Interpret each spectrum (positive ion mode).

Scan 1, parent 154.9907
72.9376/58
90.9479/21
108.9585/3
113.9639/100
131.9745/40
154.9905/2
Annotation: Likely inorganic or metal-containing ion. Elutes at 4.4 min.

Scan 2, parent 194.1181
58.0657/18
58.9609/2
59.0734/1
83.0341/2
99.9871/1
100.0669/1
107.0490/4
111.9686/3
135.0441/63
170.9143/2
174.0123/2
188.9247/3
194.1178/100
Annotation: [M]+ of C11H16NO2; best candidate, uncertain: (4-carboxyphenyl)methyl-trimethylazanium, C[N+](C)(C)Cc1ccc(C(=O)O)cc1. Elutes at 4.3 min.
Annotated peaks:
  194.1178 C11H16NO2+ precursor
  135.0441 C8H7O2+
  107.0490 C7H7O+
  58.0657 C3H8N+
Candidates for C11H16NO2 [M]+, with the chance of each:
  (4-carboxyphenyl)methyl-trimethylazanium, C[N+](C)(C)Cc1ccc(C(=O)O)cc1: 0.57
  (3-carboxyphenyl)methyl-trimethylazanium, C[N+](C)(C)Cc1cccc(C(=O)O)c1: 0.06
  something else: 0.37

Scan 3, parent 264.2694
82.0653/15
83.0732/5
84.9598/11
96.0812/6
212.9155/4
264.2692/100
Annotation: C18H34N+; most likely C18H33N as [M+H]+. No structure assigned. Elutes at 4.4 min.
Annotated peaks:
  264.2692 C18H34N+ precursor
  96.0812 C6H10N+
  82.0653 C5H8N+
Candidates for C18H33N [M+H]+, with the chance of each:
  5-methyl-4-[(Z)-tridec-5-enyl]-3,4-dihydro-2H-pyrrole, CCCCCCCC=CCCCCC1CCN=C1C: 0.07
  5-methyl-4-tridec-7-enyl-3,4-dihydro-2H-pyrrole, CCCCCC=CCCCCCCC1CCN=C1C: 0.04
  1-tetradecylpyrrole, CCCCCCCCCCCCCCn1cccc1: 0.03
  something else: 0.86

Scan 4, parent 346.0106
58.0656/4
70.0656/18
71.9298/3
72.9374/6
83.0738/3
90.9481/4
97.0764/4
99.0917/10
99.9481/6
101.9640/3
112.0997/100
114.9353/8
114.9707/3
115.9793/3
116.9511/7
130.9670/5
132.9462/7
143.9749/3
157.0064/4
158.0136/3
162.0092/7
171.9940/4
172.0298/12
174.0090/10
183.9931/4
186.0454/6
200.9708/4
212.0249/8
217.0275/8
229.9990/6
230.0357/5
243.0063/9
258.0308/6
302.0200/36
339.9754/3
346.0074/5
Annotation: Mass differences fit CO2 to 302.0200. Fragments with one fitting formula: 99.0917 C5H11N2+, 70.0656 C4H8N+. Commonly read as 70.0656 (proline immonium), though other structures fit. Elutes at 4.4 min.

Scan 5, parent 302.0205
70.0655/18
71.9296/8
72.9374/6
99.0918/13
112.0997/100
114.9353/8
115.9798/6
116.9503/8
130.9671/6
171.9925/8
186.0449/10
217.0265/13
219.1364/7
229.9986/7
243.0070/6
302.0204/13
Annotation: Fragments with one fitting formula: 99.0918 C5H11N2+, 70.0655 C4H8N+. Commonly read as 70.0655 (proline immonium), though other structures fit. Elutes at 4.2 min.

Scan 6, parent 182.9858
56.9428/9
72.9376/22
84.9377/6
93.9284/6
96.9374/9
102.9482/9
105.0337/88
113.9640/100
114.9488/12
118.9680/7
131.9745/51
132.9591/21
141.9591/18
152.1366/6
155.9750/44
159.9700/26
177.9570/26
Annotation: Likely inorganic or metal-containing ion. Elutes at 4.1 min.

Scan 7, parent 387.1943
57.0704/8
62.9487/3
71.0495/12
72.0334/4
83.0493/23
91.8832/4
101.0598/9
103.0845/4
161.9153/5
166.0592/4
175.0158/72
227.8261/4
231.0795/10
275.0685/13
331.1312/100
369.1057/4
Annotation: Ion formula probably C21H27N2O5+. Elutes at 4.3 min.
Annotated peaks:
  331.1312 C17H19N2O5+
  275.0685 C13H11N2O5+
  101.0598 C5H9O2+
  83.0493 C5H7O+
  71.0495 C4H7O+
  57.0704 C4H9+

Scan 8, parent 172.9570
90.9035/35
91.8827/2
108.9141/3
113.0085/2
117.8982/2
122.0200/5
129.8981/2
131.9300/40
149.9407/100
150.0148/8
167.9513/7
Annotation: Likely inorganic or metal-containing ion. Elutes at 4.0 min.

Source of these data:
Organism: Homo sapiens
Acquired on: Q Exactive
Study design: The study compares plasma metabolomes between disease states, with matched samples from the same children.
This injection: method: C18 reverse phase, positive mode, Q Exactive; extract: methanol-water 4:1; material: blood plasma; clinical group: other illness (unspecified)
Dataset: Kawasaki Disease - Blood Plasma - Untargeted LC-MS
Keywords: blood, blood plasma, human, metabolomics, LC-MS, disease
